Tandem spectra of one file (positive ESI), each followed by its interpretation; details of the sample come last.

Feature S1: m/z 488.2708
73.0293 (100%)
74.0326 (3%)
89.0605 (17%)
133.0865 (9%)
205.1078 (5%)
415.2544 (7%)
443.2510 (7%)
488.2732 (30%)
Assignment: Ion formula probably C20H42NO12+. Confidence 0.59. RT = 672 s.
Chance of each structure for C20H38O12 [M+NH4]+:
  O=COCCOCCOCCOCCOCCOCCOCCOCCOCCOC=O (in silico) (12%)
  O=C(O)CCOCCOCCOCCOCCOCCOCCOCCOCCC(=O)O (7%)
  something else (81%)
Peak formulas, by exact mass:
  m/z 73.0293 C3H5O2+
  m/z 89.0605 C4H9O2+
  m/z 133.0865 C6H13O3+
  m/z 205.1078 C9H17O5+
  m/z 443.2510 C19H39O11+
  m/z 488.2732 C20H42NO12+ precursor

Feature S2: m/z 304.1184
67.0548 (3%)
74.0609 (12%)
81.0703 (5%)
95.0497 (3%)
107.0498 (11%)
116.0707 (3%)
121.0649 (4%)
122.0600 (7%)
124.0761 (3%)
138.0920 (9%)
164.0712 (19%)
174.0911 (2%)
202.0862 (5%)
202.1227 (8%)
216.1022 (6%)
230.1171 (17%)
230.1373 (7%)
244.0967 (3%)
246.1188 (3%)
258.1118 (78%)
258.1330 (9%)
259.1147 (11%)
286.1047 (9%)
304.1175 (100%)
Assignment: Low-mass fragments fit 138.0920 C8H12NO+, 107.0498 C7H7O+, 81.0703 C6H9+. RT = 673 s

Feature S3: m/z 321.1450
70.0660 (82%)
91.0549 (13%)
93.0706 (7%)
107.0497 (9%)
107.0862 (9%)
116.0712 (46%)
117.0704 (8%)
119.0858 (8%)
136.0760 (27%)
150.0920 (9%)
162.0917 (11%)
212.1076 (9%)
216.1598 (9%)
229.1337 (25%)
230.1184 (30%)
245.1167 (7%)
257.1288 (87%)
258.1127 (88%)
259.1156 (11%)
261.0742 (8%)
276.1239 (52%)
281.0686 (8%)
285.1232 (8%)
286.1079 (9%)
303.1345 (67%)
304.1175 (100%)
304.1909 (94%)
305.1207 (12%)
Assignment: Ion formula probably C16H21N2O5+. Class: Carboxylic acids and derivatives. Confidence 0.82. RT = 673 s.
Peak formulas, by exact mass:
  m/z 70.0660 C4H8N+
  m/z 91.0549 C7H7+
  m/z 93.0706 C7H9+
  m/z 107.0497 C7H7O+
  m/z 107.0862 C8H11+
  m/z 116.0712 C5H10NO2+
  m/z 117.0704 C9H9+
  m/z 119.0858 C9H11+
  m/z 136.0760 C8H10NO+
  m/z 150.0920 C9H12NO+
  m/z 162.0917 C10H12NO+
  m/z 212.1076 C14H14NO+
  m/z 229.1337 C14H17N2O+
  m/z 230.1184 C14H16NO2+
  m/z 257.1288 C15H17N2O2+
  m/z 276.1239 C15H18NO4+
  m/z 286.1079 C16H16NO4+
  m/z 303.1345 C16H19N2O4+

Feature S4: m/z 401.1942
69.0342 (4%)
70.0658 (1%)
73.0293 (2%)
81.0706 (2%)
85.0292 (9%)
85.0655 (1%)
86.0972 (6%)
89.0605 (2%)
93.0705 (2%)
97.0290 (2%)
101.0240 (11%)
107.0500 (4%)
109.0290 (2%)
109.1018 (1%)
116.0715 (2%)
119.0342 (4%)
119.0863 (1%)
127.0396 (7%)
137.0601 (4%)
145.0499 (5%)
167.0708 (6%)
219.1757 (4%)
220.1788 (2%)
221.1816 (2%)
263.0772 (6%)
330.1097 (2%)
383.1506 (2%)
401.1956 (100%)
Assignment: Low-mass fragments fit 145.0499 C6H9O4+, 127.0396 C6H7O3+, 119.0863 C9H11+, 119.0342 C4H7O4+, 116.0715 C5H10NO2+, 109.1018 C8H13+, 109.0290 C6H5O2+, 107.0500 C7H7O+, 101.0240 C4H5O3+, 97.0290 C5H5O2+, 93.0705 C7H9+, 89.0605 C4H9O2+, 86.0972 C5H12N+, 85.0655 C5H9O+, 85.0292 C4H5O2+, 81.0706 C6H9+, 70.0658 C4H8N+, 69.0342 C4H5O+. Often a marker: 86.0972 (leucine or isoleucine immonium); isomers are possible. RT = 673 s

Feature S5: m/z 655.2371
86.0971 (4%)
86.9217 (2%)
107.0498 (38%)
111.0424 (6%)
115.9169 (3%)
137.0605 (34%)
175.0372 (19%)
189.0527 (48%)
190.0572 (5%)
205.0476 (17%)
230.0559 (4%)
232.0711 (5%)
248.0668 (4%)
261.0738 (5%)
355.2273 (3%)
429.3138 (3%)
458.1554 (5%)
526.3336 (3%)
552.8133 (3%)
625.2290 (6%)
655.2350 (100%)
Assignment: Losses from the precursor: CH2O to 625.2290. Low-mass fragments fit 137.0605 C8H9O2+, 107.0498 C7H7O+, 86.0971 C5H12N+. RT = 673 s

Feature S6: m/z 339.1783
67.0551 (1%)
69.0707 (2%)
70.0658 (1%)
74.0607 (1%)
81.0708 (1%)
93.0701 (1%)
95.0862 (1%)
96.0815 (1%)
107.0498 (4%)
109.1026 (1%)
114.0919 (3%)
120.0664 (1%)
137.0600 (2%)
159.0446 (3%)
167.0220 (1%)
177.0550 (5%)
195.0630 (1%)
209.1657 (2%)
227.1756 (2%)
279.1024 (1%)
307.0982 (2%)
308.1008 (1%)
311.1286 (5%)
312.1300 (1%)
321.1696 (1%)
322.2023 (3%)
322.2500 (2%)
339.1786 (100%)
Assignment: Losses from the precursor: H2O to 321.1696. Low-mass fragments fit 120.0664 C4H10NO3+, 114.0919 C6H12NO+, 107.0498 C7H7O+, 96.0815 C6H10N+, 95.0862 C7H11+, 93.0701 C7H9+, 74.0607 C3H8NO+, 70.0658 C4H8N+, 69.0707 C5H9+. Often a marker: 70.0658 (proline immonium); isomers are possible. RT = 674 s

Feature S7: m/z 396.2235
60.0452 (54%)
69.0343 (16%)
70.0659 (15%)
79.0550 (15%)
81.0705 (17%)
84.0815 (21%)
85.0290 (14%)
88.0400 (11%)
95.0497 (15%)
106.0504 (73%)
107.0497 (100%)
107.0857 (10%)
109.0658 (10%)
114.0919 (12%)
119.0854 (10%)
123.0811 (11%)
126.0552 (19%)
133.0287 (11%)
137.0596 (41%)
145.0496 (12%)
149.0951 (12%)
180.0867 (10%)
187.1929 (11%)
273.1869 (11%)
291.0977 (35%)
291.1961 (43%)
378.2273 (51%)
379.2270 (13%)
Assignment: Candidate ion formulas, none certain: C17H34NO9+, score 0.50. Assuming C17H34NO9+: peaks explained: 180.0867 C6H14NO5+, 145.0496 C6H9O4+, 137.0596 C8H9O2+, 133.0287 C8H5O2+, 123.0811 C8H11O+, 119.0854 C9H11+, 109.0658 C7H9O+, 107.0857 C8H11+, 107.0497 C7H7O+, 95.0497 C6H7O+, 85.0290 C4H5O2+, 81.0705 C6H9+, 79.0550 C6H7+, 69.0343 C4H5O+. RT = 676 s

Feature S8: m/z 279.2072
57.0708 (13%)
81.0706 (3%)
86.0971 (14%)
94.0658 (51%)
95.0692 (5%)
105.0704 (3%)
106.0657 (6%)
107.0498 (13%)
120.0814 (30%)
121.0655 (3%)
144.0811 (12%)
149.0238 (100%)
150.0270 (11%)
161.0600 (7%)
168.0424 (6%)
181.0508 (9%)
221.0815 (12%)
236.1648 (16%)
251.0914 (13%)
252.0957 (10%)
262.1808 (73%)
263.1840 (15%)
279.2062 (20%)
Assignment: Ion formula C16H27N2O2+; adduct and structure open. Confidence 0.99. RT = 676 s.
Peak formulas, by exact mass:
  m/z 57.0708 C4H9+
  m/z 86.0971 C5H12N+
  m/z 94.0658 C6H8N+
  m/z 106.0657 C7H8N+
  m/z 107.0498 C7H7O+
  m/z 120.0814 C8H10N+
  m/z 144.0811 C10H10N+
  m/z 236.1648 C14H22NO2+
  m/z 262.1808 C16H24NO2+
  m/z 279.2062 C16H27N2O2+ precursor

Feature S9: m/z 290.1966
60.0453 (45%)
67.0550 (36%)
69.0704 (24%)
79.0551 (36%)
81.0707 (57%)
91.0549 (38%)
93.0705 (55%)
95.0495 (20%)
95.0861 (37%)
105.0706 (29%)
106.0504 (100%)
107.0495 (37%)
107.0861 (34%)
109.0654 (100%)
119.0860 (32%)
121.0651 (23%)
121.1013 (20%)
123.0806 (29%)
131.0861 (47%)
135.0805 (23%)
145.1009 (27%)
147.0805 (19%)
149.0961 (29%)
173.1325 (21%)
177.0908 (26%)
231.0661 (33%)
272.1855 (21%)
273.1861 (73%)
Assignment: Ion formula probably C14H28NO5+. Confidence 0.65. RT = 676 s.
Peak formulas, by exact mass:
  m/z 60.0453 C2H6NO+
  m/z 67.0550 C5H7+
  m/z 69.0704 C5H9+
  m/z 79.0551 C6H7+
  m/z 81.0707 C6H9+
  m/z 91.0549 C7H7+
  m/z 93.0705 C7H9+
  m/z 95.0495 C6H7O+
  m/z 95.0861 C7H11+
  m/z 105.0706 C8H9+
  m/z 106.0504 C3H8NO3+
  m/z 107.0495 C7H7O+
  m/z 107.0861 C8H11+
  m/z 109.0654 C7H9O+
  m/z 119.0860 C9H11+
  m/z 121.0651 C8H9O+
  m/z 121.1013 C9H13+
  m/z 123.0806 C8H11O+
  m/z 131.0861 C10H11+
  m/z 135.0805 C9H11O+
  m/z 145.1009 C11H13+
  m/z 147.0805 C10H11O+
  m/z 149.0961 C10H13O+
  m/z 173.1325 C13H17+

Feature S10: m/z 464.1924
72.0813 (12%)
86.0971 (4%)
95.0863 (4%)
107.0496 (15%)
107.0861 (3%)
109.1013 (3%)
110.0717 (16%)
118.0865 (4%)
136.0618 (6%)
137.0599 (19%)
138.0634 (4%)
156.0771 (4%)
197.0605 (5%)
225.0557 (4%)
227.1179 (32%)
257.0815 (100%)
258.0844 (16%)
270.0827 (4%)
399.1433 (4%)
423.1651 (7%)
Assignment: Low-mass fragments fit 110.0717 C5H8N3+, 107.0496 C7H7O+, 72.0813 C4H10N+. Often a marker: 110.0717 (histidine immonium); isomers are possible. RT = 676 s

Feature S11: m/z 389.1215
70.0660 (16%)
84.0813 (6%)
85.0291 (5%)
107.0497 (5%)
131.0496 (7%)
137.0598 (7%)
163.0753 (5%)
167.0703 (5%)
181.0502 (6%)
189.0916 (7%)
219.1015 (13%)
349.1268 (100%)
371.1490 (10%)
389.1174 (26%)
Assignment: Low-mass fragments fit 107.0497 C7H7O+, 84.0813 C5H10N+, 70.0660 C4H8N+. Often a marker: 70.0660 (proline immonium); isomers are possible. RT = 677 s

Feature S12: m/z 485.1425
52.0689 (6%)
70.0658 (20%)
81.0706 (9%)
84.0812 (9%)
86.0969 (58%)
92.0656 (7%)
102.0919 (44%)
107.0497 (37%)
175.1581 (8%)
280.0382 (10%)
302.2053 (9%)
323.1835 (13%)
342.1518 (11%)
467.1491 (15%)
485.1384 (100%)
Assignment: Low-mass fragments fit 107.0497 C7H7O+, 102.0919 C5H12NO+, 86.0969 C5H12N+, 84.0812 C5H10N+, 81.0706 C6H9+, 70.0658 C4H8N+. Often a marker: 86.0969 (leucine or isoleucine immonium), 84.0812 (lysine or pipecolate immonium), 70.0658 (proline immonium); isomers are possible. RT = 677 s

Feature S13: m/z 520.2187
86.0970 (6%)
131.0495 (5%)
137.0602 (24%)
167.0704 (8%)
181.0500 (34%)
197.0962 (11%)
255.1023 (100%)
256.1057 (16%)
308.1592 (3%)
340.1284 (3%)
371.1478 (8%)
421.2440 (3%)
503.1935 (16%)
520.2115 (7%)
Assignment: Likely formula C26H30O10 ([M+NH4]+, ion C26H34NO10+). Confidence 0.79. RT = 677 s.
Peak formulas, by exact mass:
  m/z 131.0495 C9H7O+
  m/z 137.0602 C8H9O2+
  m/z 167.0704 C9H11O3+
  m/z 181.0500 C9H9O4+
  m/z 197.0962 C14H13O+
  m/z 255.1023 C16H15O3+
  m/z 503.1935 C26H31O10+

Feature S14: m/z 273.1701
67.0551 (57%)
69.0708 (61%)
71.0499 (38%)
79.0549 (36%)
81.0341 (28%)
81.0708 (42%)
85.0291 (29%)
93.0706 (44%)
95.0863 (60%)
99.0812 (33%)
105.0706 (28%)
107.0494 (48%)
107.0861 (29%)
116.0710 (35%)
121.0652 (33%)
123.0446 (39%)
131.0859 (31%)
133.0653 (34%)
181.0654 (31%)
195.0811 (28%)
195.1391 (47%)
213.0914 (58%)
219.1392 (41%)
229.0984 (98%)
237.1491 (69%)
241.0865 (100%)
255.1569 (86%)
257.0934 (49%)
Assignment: Likely formula C14H24O5 ([M+H]+, ion C14H25O5+). Confidence 0.78. RT = 678 s.
Peak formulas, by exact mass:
  m/z 67.0551 C5H7+
  m/z 69.0708 C5H9+
  m/z 71.0499 C4H7O+
  m/z 79.0549 C6H7+
  m/z 81.0341 C5H5O+
  m/z 81.0708 C6H9+
  m/z 85.0291 C4H5O2+
  m/z 93.0706 C7H9+
  m/z 95.0863 C7H11+
  m/z 99.0812 C6H11O+
  m/z 105.0706 C8H9+
  m/z 107.0494 C7H7O+
  m/z 107.0861 C8H11+
  m/z 121.0652 C8H9O+
  m/z 123.0446 C7H7O2+
  m/z 131.0859 C10H11+
  m/z 133.0653 C9H9O+
  m/z 195.1391 C12H19O2+
  m/z 219.1392 C14H19O2+
  m/z 237.1491 C14H21O3+

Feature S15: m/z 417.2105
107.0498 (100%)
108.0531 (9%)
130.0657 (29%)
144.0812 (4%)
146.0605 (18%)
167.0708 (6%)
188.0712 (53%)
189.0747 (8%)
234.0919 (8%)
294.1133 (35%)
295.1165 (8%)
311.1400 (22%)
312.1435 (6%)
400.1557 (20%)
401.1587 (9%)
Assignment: Low-mass fragments fit 146.0605 C9H8NO+, 130.0657 C9H8N+, 107.0498 C7H7O+. Often a marker: 130.0657 (indole methylene); isomers are possible. RT = 678 s

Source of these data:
Organism: Cyrtopodium glutiniferum
Acquired on: Q Exactive Plus
Preparation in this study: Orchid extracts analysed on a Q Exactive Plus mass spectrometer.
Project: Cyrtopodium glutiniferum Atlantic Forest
